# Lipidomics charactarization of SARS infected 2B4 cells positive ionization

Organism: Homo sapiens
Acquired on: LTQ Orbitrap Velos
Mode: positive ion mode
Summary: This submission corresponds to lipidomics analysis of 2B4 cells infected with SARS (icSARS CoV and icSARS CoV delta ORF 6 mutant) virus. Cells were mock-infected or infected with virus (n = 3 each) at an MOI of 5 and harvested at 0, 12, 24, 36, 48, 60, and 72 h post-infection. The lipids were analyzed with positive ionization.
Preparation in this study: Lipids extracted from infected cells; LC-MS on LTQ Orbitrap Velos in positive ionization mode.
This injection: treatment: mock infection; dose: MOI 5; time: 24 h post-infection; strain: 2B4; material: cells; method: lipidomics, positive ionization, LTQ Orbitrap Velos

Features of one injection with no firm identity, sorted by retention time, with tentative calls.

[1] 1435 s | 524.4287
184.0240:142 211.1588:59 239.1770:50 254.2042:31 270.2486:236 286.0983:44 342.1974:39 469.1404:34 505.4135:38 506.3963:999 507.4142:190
Tentative formulas, best first: C31H58NO5+ (score 0.27, explains 32%). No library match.

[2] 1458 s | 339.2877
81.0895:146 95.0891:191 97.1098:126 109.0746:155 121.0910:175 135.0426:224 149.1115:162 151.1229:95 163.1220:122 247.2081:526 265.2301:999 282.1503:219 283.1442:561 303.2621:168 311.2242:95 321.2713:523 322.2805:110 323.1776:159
Composition C21H39O3+; not identified further. This scan alone may not settle the call. Some main peaks are unassigned, so the spectrum may be mixed.

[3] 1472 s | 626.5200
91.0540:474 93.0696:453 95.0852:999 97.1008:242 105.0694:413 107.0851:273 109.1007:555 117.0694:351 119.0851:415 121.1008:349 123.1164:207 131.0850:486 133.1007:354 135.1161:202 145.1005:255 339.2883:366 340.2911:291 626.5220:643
Small ions: 145.1005 C11H13+, 135.1161 C10H15+, 133.1007 C10H13+, 131.0850 C10H11+, 123.1164 C9H15+, 121.1008 C9H13+, 119.0851 C9H11+, 117.0694 C9H9+, 109.1007 C8H13+, 107.0851 C8H11+, 105.0694 C8H9+, 97.1008 C7H13+, 95.0852 C7H11+, 93.0696 C7H9+, 91.0540 C7H7+. Possible markers: 91.0540 (benzyl or tropylium). Formula: undetermined. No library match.

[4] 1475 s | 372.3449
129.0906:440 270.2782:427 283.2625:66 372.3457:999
Ion formula probably C22H46NO3+.
Annotated peaks: 129.0906 C7H13O2+; 270.2782 C17H36NO+; 283.2625 C18H35O2+; 372.3457 precursor

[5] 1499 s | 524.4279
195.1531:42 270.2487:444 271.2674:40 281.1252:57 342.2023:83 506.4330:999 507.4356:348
Ion formula probably C31H58NO5+. This scan alone may not settle the call. Some main peaks are unassigned, so the spectrum may be mixed.

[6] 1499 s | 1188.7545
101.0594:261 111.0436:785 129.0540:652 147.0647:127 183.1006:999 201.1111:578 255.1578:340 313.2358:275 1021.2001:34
Ion formula probably C63H106N5O16+. This scan alone may not settle the call.
Annotated peaks: 101.0594 C5H9O2+; 111.0436 C6H7O2+; 129.0540 C6H9O3+; 147.0647 C6H11O4+; 183.1006 C10H15O3+; 201.1111 C10H17O4+; 255.1578 C14H23O4+; 313.2358 C18H33O4+

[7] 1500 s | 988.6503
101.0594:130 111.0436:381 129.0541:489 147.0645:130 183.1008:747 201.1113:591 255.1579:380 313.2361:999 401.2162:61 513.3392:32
Ion formula probably C52H94NO16+.
Annotated peaks: 101.0594 C5H9O2+; 111.0436 C6H7O2+; 129.0541 C6H9O3+; 147.0645 C6H11O4+; 183.1008 C10H15O3+; 201.1113 C10H17O4+; 255.1579 C14H23O4+; 313.2361 C18H33O4+; 401.2162 C20H33O8+

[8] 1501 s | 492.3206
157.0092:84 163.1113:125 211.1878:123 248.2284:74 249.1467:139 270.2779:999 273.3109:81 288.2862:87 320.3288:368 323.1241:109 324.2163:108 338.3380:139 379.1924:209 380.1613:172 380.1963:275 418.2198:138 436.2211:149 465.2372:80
Ion formula probably C28H47NO4P+. This ion alone may not settle the call.
Annotated peaks: 163.1113 C11H15O+; 270.2779 C17H36NO+; 320.3288 C22H42N+; 380.1963 C20H31NO4P+

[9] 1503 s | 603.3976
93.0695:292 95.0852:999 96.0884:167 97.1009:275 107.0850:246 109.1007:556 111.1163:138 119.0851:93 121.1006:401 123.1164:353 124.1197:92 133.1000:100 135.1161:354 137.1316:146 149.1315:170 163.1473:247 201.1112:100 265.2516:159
Small ions: 163.1473 C12H19+, 149.1315 C11H17+, 137.1316 C10H17+, 135.1161 C10H15+, 133.1000 C10H13+, 123.1164 C9H15+, 121.1006 C9H13+, 119.0851 C9H11+, 111.1163 C8H15+, 109.1007 C8H13+, 107.0850 C8H11+, 97.1009 C7H13+, 95.0852 C7H11+, 93.0695 C7H9+. Tentative formulas, best first: C34H55N2O7+ (score 0.42, explains 89%). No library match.

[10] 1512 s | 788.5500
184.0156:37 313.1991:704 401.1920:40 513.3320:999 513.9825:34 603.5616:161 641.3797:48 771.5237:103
Ion formula probably C42H78NO12+. This scan alone may not settle the call.

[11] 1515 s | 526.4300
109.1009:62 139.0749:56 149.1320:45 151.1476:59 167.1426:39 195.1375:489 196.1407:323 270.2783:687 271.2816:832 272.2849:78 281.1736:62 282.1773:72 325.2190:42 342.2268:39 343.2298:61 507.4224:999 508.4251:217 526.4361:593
Small ions: 151.1476 C11H19+, 109.1009 C8H13+. Formula: undetermined. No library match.

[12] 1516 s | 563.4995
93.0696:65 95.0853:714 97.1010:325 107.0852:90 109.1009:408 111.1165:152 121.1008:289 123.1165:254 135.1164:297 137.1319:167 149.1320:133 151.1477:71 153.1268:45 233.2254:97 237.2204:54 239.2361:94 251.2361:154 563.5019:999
Ion formula probably C36H67O4+.
Annotated peaks: 93.0696 C7H9+; 95.0853 C7H11+; 97.1010 C7H13+; 107.0852 C8H11+; 109.1009 C8H13+; 111.1165 C8H15+; 121.1008 C9H13+; 123.1165 C9H15+; 135.1164 C10H15+; 137.1319 C10H17+; 149.1320 C11H17+; 151.1477 C11H19+; 153.1268 C10H17O+; 233.2254 C17H29+; 237.2204 C16H29O+; 239.2361 C16H31O+; 251.2361 C17H31O+; 563.5019 precursor

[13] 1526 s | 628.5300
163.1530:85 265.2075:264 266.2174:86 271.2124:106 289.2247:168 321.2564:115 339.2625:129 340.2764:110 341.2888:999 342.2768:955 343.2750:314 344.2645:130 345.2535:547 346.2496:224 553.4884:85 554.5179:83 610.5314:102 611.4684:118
Composition C40H70NO4+; not identified further. This scan alone may not settle the call.

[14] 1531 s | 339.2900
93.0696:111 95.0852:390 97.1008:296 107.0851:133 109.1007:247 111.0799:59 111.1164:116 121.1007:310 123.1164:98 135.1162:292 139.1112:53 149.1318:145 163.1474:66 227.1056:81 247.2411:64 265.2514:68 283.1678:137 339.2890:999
Ion formula probably C21H39O3+.
Annotated peaks: 93.0696 C7H9+; 95.0852 C7H11+; 97.1008 C7H13+; 107.0851 C8H11+; 109.1007 C8H13+; 111.0799 C7H11O+; 111.1164 C8H15+; 121.1007 C9H13+; 123.1164 C9H15+; 135.1162 C10H15+; 139.1112 C9H15O+; 149.1318 C11H17+; 163.1474 C12H19+; 247.2411 C18H31+; 265.2514 C18H33O+; 339.2890 precursor

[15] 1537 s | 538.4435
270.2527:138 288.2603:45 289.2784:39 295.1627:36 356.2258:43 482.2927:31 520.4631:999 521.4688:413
Ion formula probably C32H60NO5+. This scan alone may not settle the call. Some main peaks are unassigned, so the spectrum may be mixed.

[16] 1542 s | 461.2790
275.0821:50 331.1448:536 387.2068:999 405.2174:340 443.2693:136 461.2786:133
Mass differences fit H2O to 443.2693, C4H8 to 405.2174. Tentative formulas, best first: C27H42O4P+ (score 0.56, explains 100%). If right, neutral C27H41O4P, [M+H]+. Assuming C27H42O4P+: fragments: 443.2693 C27H40O3P+, 405.2174 C23H34O4P+, 387.2068 C23H32O3P+, 331.1448 C19H24O3P+, 275.0821 C15H16O3P+. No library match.

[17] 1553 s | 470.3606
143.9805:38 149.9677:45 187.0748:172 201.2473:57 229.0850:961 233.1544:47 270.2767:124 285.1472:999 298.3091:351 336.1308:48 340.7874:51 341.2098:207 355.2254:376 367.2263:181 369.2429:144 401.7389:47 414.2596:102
Composition C30H48NO3+; not identified further. This scan alone may not settle the call.
Annotated peaks: 187.0748 C12H11O2+; 229.0850 C14H13O3+; 285.1472 C18H21O3+; 298.3091 C19H40NO+; 341.2098 C22H29O3+; 355.2254 C23H31O3+

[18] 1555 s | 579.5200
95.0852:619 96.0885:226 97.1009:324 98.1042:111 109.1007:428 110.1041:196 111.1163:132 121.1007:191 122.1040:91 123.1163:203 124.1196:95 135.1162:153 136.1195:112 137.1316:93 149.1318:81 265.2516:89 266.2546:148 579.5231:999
Small ions: 149.1318 C11H17+, 137.1316 C10H17+, 135.1162 C10H15+, 123.1163 C9H15+, 121.1007 C9H13+, 111.1163 C8H15+, 109.1007 C8H13+, 97.1009 C7H13+, 95.0852 C7H11+. Formula: undetermined. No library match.

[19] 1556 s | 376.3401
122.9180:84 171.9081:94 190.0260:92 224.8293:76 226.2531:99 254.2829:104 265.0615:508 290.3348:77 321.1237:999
Ion formula probably C21H46NO4+. This scan alone may not settle the call. Some main peaks are unassigned, so the spectrum may be mixed.

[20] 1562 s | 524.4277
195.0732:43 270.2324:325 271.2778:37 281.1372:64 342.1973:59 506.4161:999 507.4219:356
Ion formula probably C31H58NO5+. This scan alone may not settle the call.

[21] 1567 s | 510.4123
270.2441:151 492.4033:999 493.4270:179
Ion formula probably C30H56NO5+.
Annotated peaks: 492.4033 C30H54NO4+

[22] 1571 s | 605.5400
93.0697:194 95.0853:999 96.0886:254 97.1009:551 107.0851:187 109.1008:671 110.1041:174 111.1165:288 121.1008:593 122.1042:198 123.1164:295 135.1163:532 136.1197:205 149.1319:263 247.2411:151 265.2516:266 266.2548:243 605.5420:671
Ion formula probably C39H71O4+.

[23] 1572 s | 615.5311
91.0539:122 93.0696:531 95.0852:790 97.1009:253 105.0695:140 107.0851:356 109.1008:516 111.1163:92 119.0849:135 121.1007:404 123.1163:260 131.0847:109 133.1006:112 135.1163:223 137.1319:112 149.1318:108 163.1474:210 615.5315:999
Ion formula probably C40H71O4+.
Annotated peaks: 91.0539 C7H7+; 93.0696 C7H9+; 95.0852 C7H11+; 97.1009 C7H13+; 105.0695 C8H9+; 107.0851 C8H11+; 109.1008 C8H13+; 111.1163 C8H15+; 119.0849 C9H11+; 121.1007 C9H13+; 123.1163 C9H15+; 131.0847 C10H11+; 133.1006 C10H13+; 135.1163 C10H15+; 137.1319 C10H17+; 149.1318 C11H17+; 163.1474 C12H19+; 615.5315 precursor

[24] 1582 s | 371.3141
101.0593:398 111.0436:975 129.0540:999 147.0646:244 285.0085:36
[M+H]+ of C22H42O4, probably Di(2-ethylhexyl) adipate, CCCCC(CC)COC(=O)CCCCC(=O)OCC(CC)CCCC. Class: Fatty Acyls.
Structure candidates for C22H42O4 [M+H]+, most likely first: Di(2-ethylhexyl) adipate, CCCCC(CC)COC(=O)CCCCC(=O)OCC(CC)CCCC: 0.76; Dioctyl adipate, CCCCCCCCOC(=O)CCCCC(=O)OCCCCCCCC: 0.07; something else: 0.17
Annotated peaks: 101.0593 C5H9O2+; 111.0436 C6H7O2+; 129.0540 C6H9O3+; 147.0646 C6H11O4+

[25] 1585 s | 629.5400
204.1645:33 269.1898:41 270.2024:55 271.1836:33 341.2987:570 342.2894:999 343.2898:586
Ion formula probably C41H71O4+. The selected precursor is its M+2 isotope peak.
